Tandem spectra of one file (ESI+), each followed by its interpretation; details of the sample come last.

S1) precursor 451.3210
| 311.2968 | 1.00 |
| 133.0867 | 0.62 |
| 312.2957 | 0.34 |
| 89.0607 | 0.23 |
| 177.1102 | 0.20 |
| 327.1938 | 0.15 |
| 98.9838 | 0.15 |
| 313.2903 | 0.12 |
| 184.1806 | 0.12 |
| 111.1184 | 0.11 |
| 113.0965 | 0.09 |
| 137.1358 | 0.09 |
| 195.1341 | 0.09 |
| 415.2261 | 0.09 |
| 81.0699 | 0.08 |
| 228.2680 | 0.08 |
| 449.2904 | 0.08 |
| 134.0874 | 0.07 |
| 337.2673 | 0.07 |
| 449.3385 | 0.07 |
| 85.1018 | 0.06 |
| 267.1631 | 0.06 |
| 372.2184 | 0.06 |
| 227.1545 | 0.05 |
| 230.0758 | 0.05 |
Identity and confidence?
Small ions: 113.0965 C7H13O+, 85.1018 C6H13+, 81.0699 C6H9+. It comes off at 480 s.

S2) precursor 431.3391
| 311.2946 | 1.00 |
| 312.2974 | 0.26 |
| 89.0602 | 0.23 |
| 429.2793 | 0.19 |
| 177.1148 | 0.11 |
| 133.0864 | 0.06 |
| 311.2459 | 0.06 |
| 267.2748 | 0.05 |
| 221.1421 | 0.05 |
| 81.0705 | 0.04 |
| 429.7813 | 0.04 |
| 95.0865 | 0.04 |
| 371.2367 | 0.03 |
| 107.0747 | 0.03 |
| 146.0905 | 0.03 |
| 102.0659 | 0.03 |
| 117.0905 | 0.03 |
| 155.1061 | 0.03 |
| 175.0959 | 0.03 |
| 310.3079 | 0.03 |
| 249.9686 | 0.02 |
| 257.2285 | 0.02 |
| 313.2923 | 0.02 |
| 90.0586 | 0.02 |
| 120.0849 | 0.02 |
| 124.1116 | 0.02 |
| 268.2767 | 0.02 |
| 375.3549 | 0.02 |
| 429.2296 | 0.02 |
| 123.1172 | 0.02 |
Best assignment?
Ion formula probably C24H47O6+. This scan alone may not settle the call. It comes off at 481 s.
Peaks:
81.0705 C6H9+
311.2946 C20H39O2+

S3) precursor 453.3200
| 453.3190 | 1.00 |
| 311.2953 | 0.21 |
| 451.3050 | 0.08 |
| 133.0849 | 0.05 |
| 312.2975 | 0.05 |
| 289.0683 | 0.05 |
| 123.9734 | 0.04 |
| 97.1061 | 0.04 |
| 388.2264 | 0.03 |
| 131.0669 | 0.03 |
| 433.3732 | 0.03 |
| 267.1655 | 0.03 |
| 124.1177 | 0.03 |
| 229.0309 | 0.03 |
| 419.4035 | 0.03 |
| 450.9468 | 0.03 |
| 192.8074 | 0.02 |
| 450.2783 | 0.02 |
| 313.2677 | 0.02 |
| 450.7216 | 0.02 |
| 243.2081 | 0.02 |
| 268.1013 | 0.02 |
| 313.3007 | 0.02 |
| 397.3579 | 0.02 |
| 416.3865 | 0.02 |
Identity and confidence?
Ion formula probably C26H45O6+. It comes off at 482 s.

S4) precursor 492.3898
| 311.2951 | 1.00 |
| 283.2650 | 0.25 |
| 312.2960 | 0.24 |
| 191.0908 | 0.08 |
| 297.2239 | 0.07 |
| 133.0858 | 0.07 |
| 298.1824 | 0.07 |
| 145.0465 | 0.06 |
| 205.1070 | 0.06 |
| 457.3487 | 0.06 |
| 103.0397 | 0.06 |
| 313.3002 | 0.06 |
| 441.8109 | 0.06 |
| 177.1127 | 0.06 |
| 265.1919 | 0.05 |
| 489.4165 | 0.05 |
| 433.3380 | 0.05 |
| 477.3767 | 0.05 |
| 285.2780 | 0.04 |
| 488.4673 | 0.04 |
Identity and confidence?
Tentatively 2-[2-[2-(2-octadecanoyloxyethoxy)ethoxy]ethoxy]acetic acid, CCCCCCCCCCCCCCCCCC(=O)OCCOCCOCCOCC(=O)O or a related isomer (C26H50O7, [M+NH4]+). It comes off at 485 s.
Chance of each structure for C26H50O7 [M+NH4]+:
52% 2-[2-[2-(2-octadecanoyloxyethoxy)ethoxy]ethoxy]acetic acid, CCCCCCCCCCCCCCCCCC(=O)OCCOCCOCCOCC(=O)O
48% something else
Peaks:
103.0397 C4H7O3+
191.0908 C8H15O5+
205.1070 C9H17O5+
285.2780 C18H37O2+
311.2951 C20H39O2+
457.3487 C26H49O6+ (H2O + NH3 lost)

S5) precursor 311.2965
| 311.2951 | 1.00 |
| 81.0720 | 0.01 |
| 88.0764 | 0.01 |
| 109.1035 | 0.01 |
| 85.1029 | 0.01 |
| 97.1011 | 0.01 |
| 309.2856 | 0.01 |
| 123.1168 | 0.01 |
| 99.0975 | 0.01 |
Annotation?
Ion formula probably C20H39O2+. This scan alone may not settle the call. It comes off at 485 s.

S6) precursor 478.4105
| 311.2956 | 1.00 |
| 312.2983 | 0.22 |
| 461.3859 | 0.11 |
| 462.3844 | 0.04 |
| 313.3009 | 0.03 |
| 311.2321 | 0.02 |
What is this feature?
Ion formula C26H56NO6+; adduct and structure open. Much of the strong signal is not assigned to this ion. It comes off at 492 s.

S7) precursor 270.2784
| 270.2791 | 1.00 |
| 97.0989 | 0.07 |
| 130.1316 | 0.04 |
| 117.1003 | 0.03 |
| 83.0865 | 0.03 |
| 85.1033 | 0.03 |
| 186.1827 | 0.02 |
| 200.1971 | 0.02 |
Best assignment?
Ion formula probably C17H36NO+. It comes off at 492 s.

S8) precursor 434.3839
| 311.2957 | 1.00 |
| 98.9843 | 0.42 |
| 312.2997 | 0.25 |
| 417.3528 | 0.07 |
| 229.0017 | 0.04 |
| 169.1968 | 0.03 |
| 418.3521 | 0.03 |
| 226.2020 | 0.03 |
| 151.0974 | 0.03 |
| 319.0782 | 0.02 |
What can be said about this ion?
Ion formula C24H52NO5+; adduct and structure open. Much of the strong signal is not assigned to this ion. It comes off at 493 s.

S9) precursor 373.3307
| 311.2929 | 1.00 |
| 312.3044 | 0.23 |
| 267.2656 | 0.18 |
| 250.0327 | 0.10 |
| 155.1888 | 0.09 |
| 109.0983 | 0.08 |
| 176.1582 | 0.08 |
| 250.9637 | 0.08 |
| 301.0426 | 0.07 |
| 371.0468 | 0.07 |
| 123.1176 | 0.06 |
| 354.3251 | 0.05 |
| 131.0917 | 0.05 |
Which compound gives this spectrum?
Ion formula C22H45O4+; adduct and structure open. This scan alone may not settle the call. It comes off at 495 s.
Chance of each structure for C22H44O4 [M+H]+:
35% 2-(2-hydroxyethoxy)ethyl octadecanoate, CCCCCCCCCCCCCCCCCC(=O)OCCOCCO
17% 2-(2-hydroxyethoxy)ethyl 16-methylheptadecanoate, CC(C)CCCCCCCCCCCCCCC(=O)OCCOCCO
5% 2-(2-hydroxyethoxy)ethyl 2-octyldecanoate, CCCCCCCCC(CCCCCCCC)C(=O)OCCOCCO
43% something else
Peaks:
123.1176 C9H15+
311.2929 C20H39O2+ (C2H6O2 lost)

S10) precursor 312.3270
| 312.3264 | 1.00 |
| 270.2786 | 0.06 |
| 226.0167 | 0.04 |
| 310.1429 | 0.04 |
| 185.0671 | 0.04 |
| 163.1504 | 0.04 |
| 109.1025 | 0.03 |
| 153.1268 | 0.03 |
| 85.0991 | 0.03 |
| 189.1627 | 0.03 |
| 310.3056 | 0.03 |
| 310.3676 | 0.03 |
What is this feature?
Ion formula probably C20H42NO+. This scan alone may not settle the call. It comes off at 496 s.

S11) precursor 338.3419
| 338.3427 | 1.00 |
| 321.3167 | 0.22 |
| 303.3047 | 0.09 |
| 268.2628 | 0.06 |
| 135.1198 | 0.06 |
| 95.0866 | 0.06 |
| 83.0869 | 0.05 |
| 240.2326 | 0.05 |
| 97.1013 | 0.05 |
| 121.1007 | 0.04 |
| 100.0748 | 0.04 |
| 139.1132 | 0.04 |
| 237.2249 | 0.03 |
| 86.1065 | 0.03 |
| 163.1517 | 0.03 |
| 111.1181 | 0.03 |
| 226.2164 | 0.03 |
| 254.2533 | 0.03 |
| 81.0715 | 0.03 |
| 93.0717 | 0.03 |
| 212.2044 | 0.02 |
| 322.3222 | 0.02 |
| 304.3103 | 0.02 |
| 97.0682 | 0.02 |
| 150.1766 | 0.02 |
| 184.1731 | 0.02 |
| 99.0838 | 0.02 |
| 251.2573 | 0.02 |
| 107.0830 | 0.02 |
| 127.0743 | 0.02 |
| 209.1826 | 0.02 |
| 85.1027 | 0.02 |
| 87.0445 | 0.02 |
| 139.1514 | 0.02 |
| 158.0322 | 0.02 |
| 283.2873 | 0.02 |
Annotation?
Ion formula C22H44NO+; adduct and structure open. This scan alone may not settle the call. It comes off at 502 s.

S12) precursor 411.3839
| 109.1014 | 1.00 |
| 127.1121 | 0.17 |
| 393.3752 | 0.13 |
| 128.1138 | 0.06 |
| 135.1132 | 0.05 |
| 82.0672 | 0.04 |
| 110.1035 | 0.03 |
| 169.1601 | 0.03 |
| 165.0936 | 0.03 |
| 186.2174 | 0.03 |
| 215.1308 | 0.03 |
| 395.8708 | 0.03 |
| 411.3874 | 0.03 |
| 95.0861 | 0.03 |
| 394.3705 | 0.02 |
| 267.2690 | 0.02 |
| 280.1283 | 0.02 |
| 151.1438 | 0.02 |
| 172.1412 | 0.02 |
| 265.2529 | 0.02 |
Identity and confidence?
Ion formula C26H51O3+; adduct and structure open. This scan alone may not settle the call. It comes off at 503 s.
Chance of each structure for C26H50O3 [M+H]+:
12% 4-(oxolan-2-yl)butan-2-yl octadecanoate, CCCCCCCCCCCCCCCCCC(=O)OC(C)CCC1CCCO1
88% something else
Peaks:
109.1014 C8H13+
127.1121 C8H15O+

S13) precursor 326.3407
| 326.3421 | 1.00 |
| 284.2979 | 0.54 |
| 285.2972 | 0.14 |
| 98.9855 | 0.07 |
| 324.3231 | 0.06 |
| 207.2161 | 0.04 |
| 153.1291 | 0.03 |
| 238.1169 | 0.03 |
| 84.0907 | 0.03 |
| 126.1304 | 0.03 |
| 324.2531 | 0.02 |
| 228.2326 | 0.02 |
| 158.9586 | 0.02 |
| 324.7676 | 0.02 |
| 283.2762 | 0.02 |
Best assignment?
Ion formula C21H44NO+; adduct and structure open. This scan alone may not settle the call. It comes off at 506 s.

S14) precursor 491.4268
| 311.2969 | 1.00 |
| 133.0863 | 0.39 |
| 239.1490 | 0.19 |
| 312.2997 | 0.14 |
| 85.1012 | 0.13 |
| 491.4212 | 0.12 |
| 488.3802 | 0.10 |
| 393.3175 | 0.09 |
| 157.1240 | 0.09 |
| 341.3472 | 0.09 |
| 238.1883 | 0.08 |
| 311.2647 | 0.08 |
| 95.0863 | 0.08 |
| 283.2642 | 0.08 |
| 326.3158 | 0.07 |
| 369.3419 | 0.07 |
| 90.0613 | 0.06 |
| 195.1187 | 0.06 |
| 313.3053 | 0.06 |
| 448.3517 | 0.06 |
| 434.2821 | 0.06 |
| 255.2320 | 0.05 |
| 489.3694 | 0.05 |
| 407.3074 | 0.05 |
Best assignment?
Ion formula probably C28H59O6+. This scan alone may not settle the call. Much of the strong signal is not assigned to this ion. It comes off at 510 s.

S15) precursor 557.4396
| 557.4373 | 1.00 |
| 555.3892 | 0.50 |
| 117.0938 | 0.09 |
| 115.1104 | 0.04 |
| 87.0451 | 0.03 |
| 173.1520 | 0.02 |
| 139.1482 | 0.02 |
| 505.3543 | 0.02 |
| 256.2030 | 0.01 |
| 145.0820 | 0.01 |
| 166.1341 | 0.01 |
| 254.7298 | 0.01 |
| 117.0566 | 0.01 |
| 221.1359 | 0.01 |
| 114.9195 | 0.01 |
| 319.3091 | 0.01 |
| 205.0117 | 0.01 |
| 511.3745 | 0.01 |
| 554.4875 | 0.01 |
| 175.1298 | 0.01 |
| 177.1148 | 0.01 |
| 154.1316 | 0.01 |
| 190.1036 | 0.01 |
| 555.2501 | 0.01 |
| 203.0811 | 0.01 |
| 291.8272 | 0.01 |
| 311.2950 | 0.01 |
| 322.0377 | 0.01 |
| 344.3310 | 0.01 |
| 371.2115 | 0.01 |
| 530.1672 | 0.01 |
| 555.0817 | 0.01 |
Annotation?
Ion formula probably C30H62NaO7+. Another ion of the same compound would help confirm this. It comes off at 511 s.

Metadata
Sample origin: Homo sapiens
Instrument: maXis
Study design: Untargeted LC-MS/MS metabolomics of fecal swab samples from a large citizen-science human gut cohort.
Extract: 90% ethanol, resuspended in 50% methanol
Clinical group: healthy
Material: feces
Data set: AmericanGut3K dataset
